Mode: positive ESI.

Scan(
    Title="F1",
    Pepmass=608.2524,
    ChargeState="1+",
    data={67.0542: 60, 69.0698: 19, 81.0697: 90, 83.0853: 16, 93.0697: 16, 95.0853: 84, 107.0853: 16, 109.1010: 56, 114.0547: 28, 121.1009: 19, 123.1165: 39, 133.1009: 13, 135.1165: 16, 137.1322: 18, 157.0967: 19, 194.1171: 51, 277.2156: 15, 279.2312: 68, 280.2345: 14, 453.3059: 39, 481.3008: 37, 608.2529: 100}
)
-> Low-mass fragments fit 157.0967 C7H13N2O2+, 137.1322 C10H17+, 135.1165 C10H15+, 133.1009 C10H13+, 123.1165 C9H15+, 114.0547 C5H8NO2+, 109.1010 C8H13+, 107.0853 C8H11+, 95.0853 C7H11+, 93.0697 C7H9+, 83.0853 C6H11+, 81.0697 C6H9+, 69.0698 C5H9+, 67.0542 C5H7+. No confident formula. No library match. It comes off at 575 s.

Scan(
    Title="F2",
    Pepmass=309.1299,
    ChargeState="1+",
    data={55.0545: (1, "C4H7+"), 59.0493: (2, "C3H7O+"), 67.0542: (1, "C5H7+"), 69.0698: (1, "C5H9+"), 81.0697: (1, "C6H9+"), 83.0853: (1, "C6H11+"), 93.0696: (1, "C7H9+"), 95.0855: (1, "C7H11+"), 97.1009: (1, "C7H13+"), 98.0600: 1, 99.0804: (1, "C6H11O+"), 107.0853: (1, "C8H11+"), 109.1009: (1, "C8H13+"), 119.0853: (1, "C9H11+"), 136.0612: 1, 140.0340: 2, 154.0496: 2, 277.2170: 1, 278.1744: 1, 291.1956: 1, 292.1909: 1, 309.1301: (100, "C14H22NaO6+ (precursor)")}
)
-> C14H22NaO6+; most likely C14H22O6 as [M+Na]+. No structure assigned. A better scan would help confirm this. Confidence 0.70. It comes off at 575 s.

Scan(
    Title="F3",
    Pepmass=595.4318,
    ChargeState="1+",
    data={67.0542: (2, "C5H7+"), 81.0698: (3, "C6H9+"), 95.0854: (3, "C7H11+"), 282.2788: 2, 315.1923: (28, "C18H28NaO3+"), 316.1959: 3, 317.2079: (35, "C18H30NaO3+"), 318.2113: 4, 322.2731: 6, 340.2845: 2, 595.4316: (100, "C36H60NaO5+ (precursor)")}
)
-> Tentative composition C36H60NaO5+. Confidence 0.64. It comes off at 578 s.

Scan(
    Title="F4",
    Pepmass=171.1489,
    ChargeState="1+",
    data={55.0545: (3, "C4H7+"), 72.0443: (38, "C3H6NO+ loss of C6H13N"), 83.0854: (11, "C6H11+ loss of C3H8N2O"), 89.0708: (68, "C3H9N2O+ loss of C6H10"), 100.1119: (10, "C6H14N+ loss of C3H5NO"), 171.1488: (100, "C9H19N2O+ (precursor)")}
)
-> C9H19N2O+; most likely C9H18N2O as [M+H]+. No structure assigned. Confidence 0.89. It comes off at 580 s.
Possible structures for C9H18N2O [M+H]+ (probability): 3-Cyclohexyl-1,1-dimethylurea, CN(C)C(=O)NC1CCCCC1, p=27%; none of these, p=73%

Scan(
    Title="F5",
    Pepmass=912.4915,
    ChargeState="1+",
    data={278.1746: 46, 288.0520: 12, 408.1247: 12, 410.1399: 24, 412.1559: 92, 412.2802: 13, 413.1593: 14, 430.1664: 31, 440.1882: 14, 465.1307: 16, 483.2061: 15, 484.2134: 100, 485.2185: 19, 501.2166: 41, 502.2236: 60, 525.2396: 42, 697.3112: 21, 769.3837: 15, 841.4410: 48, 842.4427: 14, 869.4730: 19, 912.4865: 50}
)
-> No confident formula. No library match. It comes off at 583 s.

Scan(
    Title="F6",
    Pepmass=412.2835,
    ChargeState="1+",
    data={69.0698: (4, "C5H9+"), 95.0853: (5, "C7H11+"), 97.0647: (5, "C6H9O+"), 109.1010: (5, "C8H13+"), 119.0853: (5, "C9H11+"), 143.0852: (10, "C11H11+"), 170.1172: (18, "C9H16NO2+"), 182.1172: (72, "C10H16NO2+"), 183.1202: 5, 196.0964: (11, "C10H14NO3+"), 196.1329: (7, "C11H18NO2+"), 201.1635: (5, "C15H21+"), 213.1633: (13, "C16H21+"), 214.1069: 100, 215.1104: 6, 217.1946: (8, "C16H25+"), 224.1640: (8, "C13H22NO2+"), 225.1633: (12, "C17H21+"), 231.1739: (8, "C16H23O+"), 384.2888: (7, "C25H38NO2+ loss of CO"), 394.2731: (21, "C26H36NO2+ loss of H2O"), 412.2834: (43, "C26H38NO3+ (precursor)")}
)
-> Composition C26H38NO3+; not identified further. Likely class: Prenol lipids. Confidence 0.99. It comes off at 583 s.

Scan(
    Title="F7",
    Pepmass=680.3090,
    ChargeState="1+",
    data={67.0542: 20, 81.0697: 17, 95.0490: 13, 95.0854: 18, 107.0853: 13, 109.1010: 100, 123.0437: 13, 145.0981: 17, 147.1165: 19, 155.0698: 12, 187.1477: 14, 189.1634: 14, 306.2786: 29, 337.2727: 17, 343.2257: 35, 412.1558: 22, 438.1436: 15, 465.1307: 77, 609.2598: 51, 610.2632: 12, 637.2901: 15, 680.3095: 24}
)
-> Low-mass fragments fit 155.0698 C8H11O3+, 147.1165 C11H15+, 123.0437 C7H7O2+, 109.1010 C8H13+, 107.0853 C8H11+, 95.0854 C7H11+, 95.0490 C6H7O+, 81.0697 C6H9+, 67.0542 C5H7+. Formula candidates: C30H50NO16+ (score 0.16, explains 92%). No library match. It comes off at 587 s.

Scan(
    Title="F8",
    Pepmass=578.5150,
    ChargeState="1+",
    data={60.0445: (100, "C2H6NO+"), 67.0542: (34, "C5H7+"), 69.0698: (22, "C5H9+"), 81.0698: (52, "C6H9+"), 83.0854: (21, "C6H11+"), 93.0697: (14, "C7H9+"), 95.0854: (55, "C7H11+"), 97.1010: (16, "C7H13+"), 107.0853: (13, "C8H11+"), 109.1010: (30, "C8H13+"), 121.1010: 17, 123.1166: (17, "C9H15+"), 135.1166: (13, "C10H15+"), 262.2524: (44, "C18H32N+"), 263.2352: 17, 279.2311: (16, "C18H31O2+"), 280.2628: (54, "C18H34NO+"), 298.2735: (36, "C18H36NO2+"), 306.2783: (22, "C20H36NO+"), 316.2839: (16, "C18H38NO3+"), 560.5025: (86, "C36H66NO3+ loss of H2O"), 561.5049: 16}
)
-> C36H68NO4+; most likely C36H67NO4 as [M+H]+. No structure assigned. Confidence 0.78. It comes off at 587 s.

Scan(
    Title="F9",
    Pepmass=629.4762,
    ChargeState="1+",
    data={67.0542: (75, "C5H7+"), 69.0698: (50, "C5H9+"), 79.0541: (34, "C6H7+"), 81.0698: (100, "C6H9+"), 83.0854: (38, "C6H11+"), 93.0697: (58, "C7H9+"), 95.0854: (89, "C7H11+"), 105.0697: (42, "C8H9+"), 107.0854: (57, "C8H11+"), 109.1010: (59, "C8H13+"), 119.0853: (45, "C9H11+"), 121.1011: 49, 125.0959: (50, "C8H13O+"), 133.1010: (60, "C10H13+"), 147.1165: (37, "C11H15+"), 219.1740: (52, "C15H23O+"), 275.2001: (88, "C18H27O2+"), 277.2155: (65, "C18H29O2+"), 337.2726: (57, "C21H37O3+"), 349.2357: (41, "C21H33O4+"), 611.4646: (85, "C39H63O5+ loss of H2O"), 629.4748: (83, "C39H65O6+ (precursor)")}
)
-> Composition C39H65O6+; not identified further. A better scan would help confirm this. Confidence 0.95. It comes off at 587 s.

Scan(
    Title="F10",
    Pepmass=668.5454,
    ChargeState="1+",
    data={55.0544: (21, "C4H7+"), 57.0701: (21, "C4H9+"), 59.0605: 47, 67.0542: (84, "C5H7+"), 69.0698: (53, "C5H9+"), 79.0542: (22, "C6H7+"), 81.0697: (83, "C6H9+"), 83.0854: (53, "C6H11+"), 93.0697: (47, "C7H9+"), 95.0853: (75, "C7H11+"), 97.1010: (38, "C7H13+"), 107.0853: (33, "C8H11+"), 109.1010: (94, "C8H13+"), 121.1010: 44, 135.1165: (34, "C10H15+"), 149.1321: (26, "C11H17+"), 229.1430: (26, "C12H21O4+"), 277.2158: (26, "C18H29O2+"), 339.2884: (100, "C21H39O3+"), 351.2520: (23, "C21H35O4+"), 493.3878: (98, "C30H53O5+"), 533.4191: 79}
)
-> Tentative composition C39H74NO7+. It comes off at 591 s.

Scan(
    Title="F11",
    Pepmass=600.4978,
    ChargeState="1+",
    data={62.0602: (20, "C2H8NO+"), 67.0542: (5, "C5H7+"), 81.0697: (8, "C6H9+"), 95.0854: (6, "C7H11+"), 107.0853: (4, "C8H11+"), 196.1329: (25, "C11H18NO2+"), 214.1434: (18, "C11H20NO3+"), 277.2156: (9, "C18H29O2+"), 306.2784: (100, "C20H36NO+"), 307.2832: 11, 319.2230: 4, 320.2576: (97, "C20H34NO2+"), 321.2633: 9, 324.2889: (8, "C20H38NO2+"), 338.2682: (20, "C20H36NO3+"), 476.3717: (5, "C29H50NO4+"), 600.4950: (28, "C38H66NO4+ (precursor)")}
)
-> Tentative composition C38H66NO4+. Another ion of the same compound would help confirm this. Confidence 0.51. It comes off at 597 s.

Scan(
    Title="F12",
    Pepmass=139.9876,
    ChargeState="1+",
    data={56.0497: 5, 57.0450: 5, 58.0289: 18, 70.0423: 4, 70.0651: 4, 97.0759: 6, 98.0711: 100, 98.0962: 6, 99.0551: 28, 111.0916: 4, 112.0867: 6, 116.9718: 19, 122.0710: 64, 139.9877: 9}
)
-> No confident formula. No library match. It comes off at 599 s.

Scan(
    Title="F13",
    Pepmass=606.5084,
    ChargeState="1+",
    data={67.0542: (41, "C5H7+"), 69.0698: (15, "C5H9+"), 79.0541: (20, "C6H7+"), 81.0697: (60, "C6H9+"), 83.0854: (14, "C6H11+"), 93.0697: (45, "C7H9+"), 95.0853: (59, "C7H11+"), 107.0853: (32, "C8H11+"), 109.1010: (41, "C8H13+"), 119.0853: (13, "C9H11+"), 121.1009: 38, 123.1165: (24, "C9H15+"), 133.1009: (20, "C10H13+"), 135.1165: (52, "C10H15+"), 147.1164: (19, "C11H15+"), 149.1321: (33, "C11H17+"), 161.1322: (18, "C12H17+"), 163.1476: (16, "C12H19+"), 241.1947: (13, "C18H25+"), 259.2047: (12, "C18H27O+"), 279.2311: (25, "C18H31O2+"), 291.2311: (100, "C19H31O2+")}
)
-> C37H68NO5+; most likely C37H64O5 as [M+NH4]+. No structure assigned. Confidence 0.72. It comes off at 604 s.

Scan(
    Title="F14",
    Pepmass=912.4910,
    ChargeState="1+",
    data={67.0542: (16, "C5H7+"), 81.0697: (25, "C6H9+"), 95.0853: (21, "C7H11+"), 109.1009: (15, "C8H13+"), 278.1744: (17, "C16H24NO3+"), 410.1398: (25, "C16H26O12+•"), 412.1558: 94, 430.1664: 44, 440.1875: 15, 465.1306: 18, 483.2059: (20, "C20H35O13+"), 484.2131: 100, 485.2184: 20, 501.2161: (56, "C20H37O14+"), 502.2235: 66, 525.2399: (48, "C22H39NO13+•"), 697.3118: (22, "C30H51NO17+•"), 769.3833: 19, 841.4409: 58, 842.4449: 19, 869.4716: 22, 912.4930: (56, "C46H74NO17+ (precursor)")}
)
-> Tentative composition C46H74NO17+. Another ion of the same compound would help confirm this. Confidence 0.52. It comes off at 604 s.

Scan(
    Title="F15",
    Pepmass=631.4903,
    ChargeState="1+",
    data={67.0542: (36, "C5H7+"), 69.0699: (38, "C5H9+"), 79.0541: (21, "C6H7+"), 81.0698: (61, "C6H9+"), 83.0854: (24, "C6H11+"), 93.0697: (42, "C7H9+"), 95.0854: (48, "C7H11+"), 105.0697: (38, "C8H9+"), 107.0854: (38, "C8H11+"), 109.1011: (32, "C8H13+"), 119.0855: (21, "C9H11+"), 121.1010: 25, 133.1010: (27, "C10H13+"), 147.1166: (30, "C11H15+"), 151.1115: (36, "C10H15O+"), 161.1319: (23, "C12H17+"), 163.0363: 26, 277.2156: (100, "C18H29O2+"), 337.2729: (53, "C21H37O3+"), 491.3848: 55, 613.4811: (66, "C39H65O5+ loss of H2O"), 631.4991: (37, "C39H67O6+ (precursor)")}
)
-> Tentative composition C39H67O6+. It comes off at 608 s.

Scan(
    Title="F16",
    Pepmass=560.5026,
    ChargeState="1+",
    data={62.0602: (25, "C2H8NO+"), 67.0542: (11, "C5H7+"), 69.0697: (6, "C5H9+"), 81.0698: (16, "C6H9+"), 83.0856: (5, "C6H11+"), 93.0697: (6, "C7H9+"), 94.0649: (7, "C6H8N+"), 95.0853: (15, "C7H11+"), 107.0853: (5, "C8H11+"), 109.1010: (8, "C8H13+"), 119.0854: (5, "C9H11+"), 121.1010: 7, 135.1168: (6, "C10H15+"), 163.0385: (11, "C9H7O3+"), 250.2527: (5, "C17H32N+"), 262.2523: (100, "C18H32N+"), 263.2567: 7, 280.2625: (13, "C18H34NO+"), 304.2627: (72, "C20H34NO+"), 305.2669: 7, 322.2735: (20, "C20H36NO2+"), 542.4935: (7, "C36H64NO2+ loss of H2O")}
)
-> C36H66NO3+; most likely C36H67NO4 as [M+H-H2O]+. No structure assigned. Confidence 0.75. It comes off at 609 s.

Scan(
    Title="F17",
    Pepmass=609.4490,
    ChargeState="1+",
    data={67.0542: (9, "C5H7+"), 81.0697: (9, "C6H9+"), 95.0490: (12, "C6H7O+"), 107.0854: (11, "C8H11+"), 109.1010: (100, "C8H13+"), 119.0853: (13, "C9H11+"), 123.0438: (13, "C7H7O2+"), 133.1010: (12, "C10H13+"), 141.0543: (15, "C7H9O3+"), 145.1009: (14, "C11H13+"), 147.1165: (19, "C11H15+"), 159.1165: (10, "C12H15+"), 187.1478: (14, "C14H19+"), 189.1634: (18, "C14H21+"), 221.1166: (9, "C13H17O3+"), 247.1323: (15, "C15H19O3+"), 273.1481: (10, "C17H21O3+"), 293.1894: (12, "C21H25O+"), 311.1999: (25, "C21H27O2+"), 329.2103: (86, "C21H29O3+"), 330.2138: 11, 609.4487: (15, "C39H61O5+ (precursor)")}
)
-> C39H61O5+; most likely C39H60O5 as [M+H]+. No structure assigned. A better scan would help confirm this. Confidence 0.74. It comes off at 614 s.

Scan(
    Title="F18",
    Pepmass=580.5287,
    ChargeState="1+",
    data={60.0445: (69, "C2H6NO+"), 62.0601: (59, "C2H8NO+"), 71.0854: (15, "C5H11+"), 81.0697: (29, "C6H9+"), 83.0853: (19, "C6H11+"), 95.0853: (26, "C7H11+"), 97.1010: (13, "C7H13+"), 163.0361: 19, 184.1694: (15, "C11H22NO+"), 198.1848: (39, "C12H24NO+"), 262.2525: (23, "C18H32N+"), 280.2625: (24, "C18H34NO+"), 282.2785: (39, "C18H36NO+"), 298.2734: (21, "C18H36NO2+"), 300.2888: (15, "C18H38NO2+"), 306.2782: (100, "C20H36NO+"), 308.2940: (40, "C20H38NO+"), 322.2732: (50, "C20H36NO2+"), 323.2767: 72, 324.2881: (54, "C20H38NO2+"), 441.3690: 81, 562.5172: (46, "C36H68NO3+ loss of H2O")}
)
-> C36H70NO4+; most likely C36H69NO4 as [M+H]+. No structure assigned. Confidence 0.91. It comes off at 616 s.

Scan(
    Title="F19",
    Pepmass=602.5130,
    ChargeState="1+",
    data={62.0596: (15, "C2H8NO+"), 67.0536: (6, "C5H7+"), 69.0692: (4, "C5H9+"), 70.0651: (13, "C4H8N+"), 81.0698: (7, "C6H9+"), 95.0854: (8, "C7H11+"), 109.1011: (7, "C8H13+"), 196.1329: (25, "C11H18NO2+"), 214.1433: (16, "C11H20NO3+"), 277.2159: (5, "C18H29O2+"), 306.2785: (10, "C20H36NO+"), 308.2940: (37, "C20H38NO+"), 320.2576: (100, "C20H34NO2+"), 321.2640: 10, 338.2681: (20, "C20H36NO3+"), 602.5123: (18, "C38H68NO4+ (precursor)")}
)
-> Composition C38H68NO4+; not identified further. A better scan would help confirm this. Confidence 0.90. It comes off at 618 s.

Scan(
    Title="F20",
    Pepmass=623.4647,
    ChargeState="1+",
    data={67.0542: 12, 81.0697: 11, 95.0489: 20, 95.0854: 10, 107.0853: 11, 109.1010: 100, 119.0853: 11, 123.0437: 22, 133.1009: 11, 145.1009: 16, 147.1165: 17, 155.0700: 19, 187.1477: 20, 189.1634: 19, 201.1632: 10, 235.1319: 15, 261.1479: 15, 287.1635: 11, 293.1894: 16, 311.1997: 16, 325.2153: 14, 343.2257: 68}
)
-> Formula candidates: C40H63O5+ (score 0.66, explains 100%). Top candidate: [M+H]+ of C40H62O5. If C40H63O5+: assigned ions: 343.2257 C22H31O3+, 325.2153 C22H29O2+, 311.1997 C21H27O2+, 293.1894 C21H25O+, 287.1635 C18H23O3+, 261.1479 C16H21O3+, 235.1319 C14H19O3+, 201.1632 C15H21+, 189.1634 C14H21+, 187.1477 C14H19+, 155.0700 C8H11O3+, 147.1165 C11H15+, 145.1009 C11H13+, 133.1009 C10H13+, 123.0437 C7H7O2+, 119.0853 C9H11+, 109.1010 C8H13+, 107.0853 C8H11+, 95.0854 C7H11+, 95.0489 C6H7O+, 81.0697 C6H9+, 67.0542 C5H7+. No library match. It comes off at 623 s.

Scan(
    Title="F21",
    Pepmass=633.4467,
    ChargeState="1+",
    data={163.0361: (8, "C7H8NaO3+"), 277.2156: (3, "C18H29O2+"), 493.4003: (44, "C32H54NaO2+"), 494.4032: 8, 633.4466: (100, "C39H62NaO5+ (precursor)")}
)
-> C39H62NaO5+; most likely C39H62O5 as [M+Na]+. No structure assigned. A better scan would help confirm this. Confidence 0.71. It comes off at 623 s.

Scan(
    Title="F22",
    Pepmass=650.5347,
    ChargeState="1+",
    data={62.0602: 9, 67.0542: (13, "C5H7+"), 69.0698: (11, "C5H9+"), 81.0698: (17, "C6H9+"), 83.0853: (11, "C6H11+"), 93.0697: (9, "C7H9+"), 95.0853: (16, "C7H11+"), 107.0851: (6, "C8H11+"), 109.1009: (11, "C8H13+"), 121.1010: 6, 135.1165: (7, "C10H15+"), 277.2155: (17, "C18H29O2+"), 306.2780: (19, "C20H36NO+"), 307.2824: 6, 308.2940: (15, "C20H38NO+"), 322.2733: (7, "C20H36NO2+"), 337.2732: (7, "C21H37O3+"), 339.2885: (16, "C21H39O3+"), 608.2514: 6, 609.2548: 100, 610.2574: 17, 615.4956: (14, "C39H67O5+ loss of H2O + NH3")}
)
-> Composition C39H72NO6+; not identified further. Likely class: Glycerolipids. A better scan would help confirm this. Confidence 0.94. It comes off at 625 s.

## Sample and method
Organism: Alternaria
Acquired on: Q Exactive
Time: 3 weeks
Extract: ethyl acetate
Material: fungal culture extract
Method: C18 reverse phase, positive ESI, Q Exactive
Study: Chemical and Genetic Fungal Diversity
